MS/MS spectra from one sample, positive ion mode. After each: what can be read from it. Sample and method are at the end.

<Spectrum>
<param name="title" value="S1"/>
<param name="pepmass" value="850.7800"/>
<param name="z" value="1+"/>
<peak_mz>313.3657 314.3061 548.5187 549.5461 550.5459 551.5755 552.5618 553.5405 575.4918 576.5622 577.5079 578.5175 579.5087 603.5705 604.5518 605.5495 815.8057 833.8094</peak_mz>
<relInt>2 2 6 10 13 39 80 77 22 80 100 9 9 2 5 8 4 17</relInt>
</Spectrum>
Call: Tentative composition C53H102NO6+. What was isolated is the M+2 isotope of that ion. Retention 27.8 min.

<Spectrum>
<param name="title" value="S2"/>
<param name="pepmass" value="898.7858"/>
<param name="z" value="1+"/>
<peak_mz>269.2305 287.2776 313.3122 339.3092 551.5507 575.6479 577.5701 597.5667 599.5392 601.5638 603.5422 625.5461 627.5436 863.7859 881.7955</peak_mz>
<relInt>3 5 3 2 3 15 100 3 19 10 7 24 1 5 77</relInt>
<ann>"" "" "" "" "" "C41H83+" "C42H73+" "" "C40H71O3+" "" "" "C41H71NO3+•" "" "" ""</ann>
</Spectrum>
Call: Tentative composition C57H104NO6+. Retention 27.6 min.

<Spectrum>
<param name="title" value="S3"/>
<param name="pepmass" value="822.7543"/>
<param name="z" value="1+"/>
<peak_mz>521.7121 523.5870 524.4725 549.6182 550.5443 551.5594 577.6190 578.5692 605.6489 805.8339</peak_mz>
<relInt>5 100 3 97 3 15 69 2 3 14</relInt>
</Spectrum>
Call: Tentative composition C51H100NO6+. This scan alone may not settle the call. Retention 27.6 min.

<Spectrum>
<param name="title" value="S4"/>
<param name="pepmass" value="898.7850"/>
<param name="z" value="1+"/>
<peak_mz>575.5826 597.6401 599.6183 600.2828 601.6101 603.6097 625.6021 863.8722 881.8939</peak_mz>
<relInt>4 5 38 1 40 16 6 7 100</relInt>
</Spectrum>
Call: Ion formula C57H104NO6+; adduct and structure open. This scan alone may not settle the call. Some main peaks are unassigned, so the spectrum may be mixed. Retention 27.4 min.

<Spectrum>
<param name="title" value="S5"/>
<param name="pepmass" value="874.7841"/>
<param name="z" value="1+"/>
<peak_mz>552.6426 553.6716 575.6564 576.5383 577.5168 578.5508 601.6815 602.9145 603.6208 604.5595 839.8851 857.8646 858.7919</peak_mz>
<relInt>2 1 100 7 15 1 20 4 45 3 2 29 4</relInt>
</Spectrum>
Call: Tentative composition C55H104NO6+. This scan alone may not settle the call. Retention 27.7 min.

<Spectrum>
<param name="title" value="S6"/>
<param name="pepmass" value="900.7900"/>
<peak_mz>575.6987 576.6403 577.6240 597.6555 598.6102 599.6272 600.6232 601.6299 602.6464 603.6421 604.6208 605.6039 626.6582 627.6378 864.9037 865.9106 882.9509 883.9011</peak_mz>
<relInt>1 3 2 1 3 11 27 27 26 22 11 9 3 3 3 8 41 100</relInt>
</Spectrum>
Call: Tentative composition C57H104NO6+. What was isolated is the M+2 isotope of that ion. Retention 27.4 min.

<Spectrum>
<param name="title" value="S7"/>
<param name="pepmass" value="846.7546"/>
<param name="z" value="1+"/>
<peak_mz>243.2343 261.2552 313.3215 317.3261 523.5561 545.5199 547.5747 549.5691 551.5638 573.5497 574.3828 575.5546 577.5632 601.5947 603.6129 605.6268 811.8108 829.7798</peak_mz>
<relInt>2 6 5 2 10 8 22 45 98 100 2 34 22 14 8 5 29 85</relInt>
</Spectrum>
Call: Tentative composition C53H100NO6+. This scan alone may not settle the call. Retention 27.5 min.

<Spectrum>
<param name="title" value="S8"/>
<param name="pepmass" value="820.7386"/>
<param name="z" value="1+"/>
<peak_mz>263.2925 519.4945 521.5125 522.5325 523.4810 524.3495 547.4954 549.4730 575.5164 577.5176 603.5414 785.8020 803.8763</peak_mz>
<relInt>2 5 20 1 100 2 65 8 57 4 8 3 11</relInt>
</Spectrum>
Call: Tentative composition C51H98NO6+. Retention 27.3 min.

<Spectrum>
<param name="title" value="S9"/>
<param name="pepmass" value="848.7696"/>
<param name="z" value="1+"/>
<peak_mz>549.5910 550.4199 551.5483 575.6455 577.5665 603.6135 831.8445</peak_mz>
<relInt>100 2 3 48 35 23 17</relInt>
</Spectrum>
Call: Tentative composition C53H102NO6+. This scan alone may not settle the call. Retention 27.6 min.

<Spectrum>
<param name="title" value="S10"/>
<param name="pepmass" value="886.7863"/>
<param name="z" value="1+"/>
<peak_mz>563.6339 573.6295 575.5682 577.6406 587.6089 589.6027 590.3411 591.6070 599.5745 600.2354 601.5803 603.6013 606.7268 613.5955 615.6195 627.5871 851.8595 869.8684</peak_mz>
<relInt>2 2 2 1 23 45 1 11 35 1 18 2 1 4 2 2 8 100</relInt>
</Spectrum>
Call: Tentative composition C56H104NO6+. Retention 27.6 min.

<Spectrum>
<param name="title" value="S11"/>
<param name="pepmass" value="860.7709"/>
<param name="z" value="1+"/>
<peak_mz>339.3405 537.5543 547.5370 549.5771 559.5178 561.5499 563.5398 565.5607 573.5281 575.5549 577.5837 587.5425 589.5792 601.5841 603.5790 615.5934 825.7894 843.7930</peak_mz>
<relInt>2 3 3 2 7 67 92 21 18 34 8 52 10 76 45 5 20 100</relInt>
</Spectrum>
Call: Tentative composition C54H102NO6+. Retention 27.6 min.

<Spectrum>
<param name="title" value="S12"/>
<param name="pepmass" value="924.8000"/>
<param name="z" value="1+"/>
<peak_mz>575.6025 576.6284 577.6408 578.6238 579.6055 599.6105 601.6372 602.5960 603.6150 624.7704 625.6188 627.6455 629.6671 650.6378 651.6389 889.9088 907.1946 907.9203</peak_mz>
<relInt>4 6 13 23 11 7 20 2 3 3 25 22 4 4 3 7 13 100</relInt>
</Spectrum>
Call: Tentative composition C59H106NO6+. This scan alone may not settle the call. Retention 27.4 min.

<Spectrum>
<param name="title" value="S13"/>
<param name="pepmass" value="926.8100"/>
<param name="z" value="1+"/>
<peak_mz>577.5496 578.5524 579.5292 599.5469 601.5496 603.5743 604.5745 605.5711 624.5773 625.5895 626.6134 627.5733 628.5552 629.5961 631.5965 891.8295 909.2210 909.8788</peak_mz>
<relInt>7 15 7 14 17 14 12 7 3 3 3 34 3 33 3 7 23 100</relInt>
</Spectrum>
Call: Tentative composition C59H106NO6+. What was isolated is the M+2 isotope of that ion. Retention 27.8 min.

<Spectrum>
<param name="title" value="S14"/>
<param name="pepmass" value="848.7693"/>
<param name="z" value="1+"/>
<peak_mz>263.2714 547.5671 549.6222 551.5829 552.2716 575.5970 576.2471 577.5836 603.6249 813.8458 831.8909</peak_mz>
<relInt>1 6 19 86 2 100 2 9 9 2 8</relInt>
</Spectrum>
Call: Ion formula C53H102NO6+; adduct and structure open. This scan alone may not settle the call. Retention 27.8 min.

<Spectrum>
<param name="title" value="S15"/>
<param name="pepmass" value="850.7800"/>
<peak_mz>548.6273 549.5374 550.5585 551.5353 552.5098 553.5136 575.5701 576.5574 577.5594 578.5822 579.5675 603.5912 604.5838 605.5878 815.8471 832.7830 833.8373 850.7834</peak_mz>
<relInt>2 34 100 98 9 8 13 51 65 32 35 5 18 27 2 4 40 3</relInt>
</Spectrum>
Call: Tentative composition C53H102NO6+. What was isolated is the M+2 isotope of that ion. Retention 27.7 min.

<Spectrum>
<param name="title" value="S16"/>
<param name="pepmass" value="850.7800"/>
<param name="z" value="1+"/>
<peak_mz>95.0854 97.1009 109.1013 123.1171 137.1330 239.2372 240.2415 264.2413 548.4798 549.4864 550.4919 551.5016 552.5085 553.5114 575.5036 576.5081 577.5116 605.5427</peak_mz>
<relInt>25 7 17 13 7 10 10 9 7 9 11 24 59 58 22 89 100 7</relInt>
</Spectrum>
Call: Tentative composition C53H102NO6+. What was isolated is the M+2 isotope of that ion. Retention 27.8 min.

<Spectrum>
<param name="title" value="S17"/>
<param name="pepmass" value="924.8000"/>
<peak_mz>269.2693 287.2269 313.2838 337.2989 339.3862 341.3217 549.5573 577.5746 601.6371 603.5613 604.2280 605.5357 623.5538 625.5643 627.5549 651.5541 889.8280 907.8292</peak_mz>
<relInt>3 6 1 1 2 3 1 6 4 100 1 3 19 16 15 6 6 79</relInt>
<ann>"" "" "" "" "" "" "" "" "" "C39H73NO3+•" "" "" "" "" "C38H75O6+" "C40H75O6+" "" ""</ann>
</Spectrum>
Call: Tentative composition C59H106NO6+. This scan alone may not settle the call. Retention 27.7 min.

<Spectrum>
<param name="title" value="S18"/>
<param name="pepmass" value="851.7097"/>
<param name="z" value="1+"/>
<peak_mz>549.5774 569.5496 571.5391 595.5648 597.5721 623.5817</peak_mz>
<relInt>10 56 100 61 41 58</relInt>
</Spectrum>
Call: Ion formula C53H96NaO6+; adduct and structure open. This scan alone may not settle the call. Retention 27.2 min.

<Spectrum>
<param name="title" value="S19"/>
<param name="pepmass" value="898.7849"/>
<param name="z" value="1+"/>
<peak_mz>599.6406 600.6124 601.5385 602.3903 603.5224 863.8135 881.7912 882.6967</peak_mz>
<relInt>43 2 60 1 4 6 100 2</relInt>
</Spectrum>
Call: Tentative composition C57H104NO6+. This scan alone may not settle the call. Retention 27.3 min.

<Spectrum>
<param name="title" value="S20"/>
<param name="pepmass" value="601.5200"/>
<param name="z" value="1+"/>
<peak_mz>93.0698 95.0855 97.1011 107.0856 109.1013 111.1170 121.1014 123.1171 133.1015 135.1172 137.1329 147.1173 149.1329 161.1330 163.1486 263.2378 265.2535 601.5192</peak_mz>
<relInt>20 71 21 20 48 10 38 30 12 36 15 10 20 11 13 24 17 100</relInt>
<ann>"C7H9+" "C7H11+" "C7H13+" "C8H11+" "C8H13+" "C8H15+" "C9H13+" "C9H15+" "C10H13+" "C10H15+" "C10H17+" "C11H15+" "C11H17+" "C12H17+" "C12H19+" "C18H31O+" "C18H33O+" "C39H69O4+ (precursor)"</ann>
</Spectrum>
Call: Tentative composition C39H69O4+. Retention 27.3 min.

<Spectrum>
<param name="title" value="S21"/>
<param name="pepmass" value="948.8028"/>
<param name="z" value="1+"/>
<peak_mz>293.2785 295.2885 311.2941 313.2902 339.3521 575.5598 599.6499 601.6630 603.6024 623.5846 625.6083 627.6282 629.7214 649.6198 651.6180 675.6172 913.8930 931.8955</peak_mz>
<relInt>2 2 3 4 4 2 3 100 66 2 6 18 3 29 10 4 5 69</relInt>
<ann>"" "" "" "C23H37+" "" "" "" "C43H85+" "" "" "" "C40H83O4+" "" "C45H79NO+•" "" "" "" ""</ann>
</Spectrum>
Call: Ion formula C61H106NO6+; adduct and structure open. This scan alone may not settle the call. Retention 27.4 min.

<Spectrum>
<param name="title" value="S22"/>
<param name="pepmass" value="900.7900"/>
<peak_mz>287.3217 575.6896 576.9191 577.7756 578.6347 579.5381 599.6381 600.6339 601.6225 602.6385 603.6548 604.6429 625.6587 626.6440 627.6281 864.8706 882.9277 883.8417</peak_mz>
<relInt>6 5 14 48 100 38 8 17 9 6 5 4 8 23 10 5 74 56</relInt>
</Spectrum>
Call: Tentative composition C57H104NO6+. What was isolated is the M+2 isotope of that ion. Retention 27.6 min.

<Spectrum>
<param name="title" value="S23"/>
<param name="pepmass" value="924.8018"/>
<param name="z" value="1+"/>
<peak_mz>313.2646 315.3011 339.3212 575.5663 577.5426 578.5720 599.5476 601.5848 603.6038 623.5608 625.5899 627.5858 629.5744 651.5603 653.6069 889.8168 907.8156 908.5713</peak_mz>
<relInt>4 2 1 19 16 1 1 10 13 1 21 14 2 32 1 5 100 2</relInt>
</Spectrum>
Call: Tentative composition C59H106NO6+. This scan alone may not settle the call. Retention 27.5 min.

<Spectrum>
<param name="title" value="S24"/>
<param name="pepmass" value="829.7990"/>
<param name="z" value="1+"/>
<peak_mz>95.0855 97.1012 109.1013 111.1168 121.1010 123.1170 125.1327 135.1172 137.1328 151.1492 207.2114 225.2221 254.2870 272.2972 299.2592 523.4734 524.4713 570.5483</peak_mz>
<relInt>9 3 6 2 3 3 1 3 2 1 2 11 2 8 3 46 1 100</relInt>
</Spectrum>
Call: By mass alone: 109.1013 C8H13+, 95.0855 C7H11+. No confident formula. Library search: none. Retention 27.8 min.

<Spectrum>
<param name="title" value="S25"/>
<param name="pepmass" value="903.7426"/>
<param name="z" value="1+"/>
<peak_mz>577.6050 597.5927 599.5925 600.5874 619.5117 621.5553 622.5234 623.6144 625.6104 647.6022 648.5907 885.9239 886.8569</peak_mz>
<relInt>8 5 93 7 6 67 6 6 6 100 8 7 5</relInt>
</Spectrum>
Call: Ion formula C57H100NaO6+; adduct and structure open. This scan alone may not settle the call. Retention 27.6 min.

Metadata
Species: Homo sapiens
Instrument: LTQ Velos ETD
Preparation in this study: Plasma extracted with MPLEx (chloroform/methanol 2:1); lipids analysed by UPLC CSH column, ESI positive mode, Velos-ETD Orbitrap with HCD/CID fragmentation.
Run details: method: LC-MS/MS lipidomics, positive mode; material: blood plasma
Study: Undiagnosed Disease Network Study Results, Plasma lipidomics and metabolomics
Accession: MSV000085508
